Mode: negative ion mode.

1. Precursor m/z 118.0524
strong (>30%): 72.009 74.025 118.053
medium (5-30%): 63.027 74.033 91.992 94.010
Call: Low-mass fragments fit 74.025 C2H4NO2-, 72.009 C2H2NO2-. Often a marker: 74.025 (glycinate); isomers are possible. Eluted at 17.5 min. CE 53.

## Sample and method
Sample origin: Mus musculus
Instrument: Thermo Q Exactive Orbitrap
Run details: time: 4 h after injection; material: duodenum intestinal content; treatment: vehicle (saline); chromatography: HILIC; Merck SeQuant ZIC-HILIC (150 x 2.1 mm, 5 µm); treatment group: Vehicle; sample source: Intestinal content
Title: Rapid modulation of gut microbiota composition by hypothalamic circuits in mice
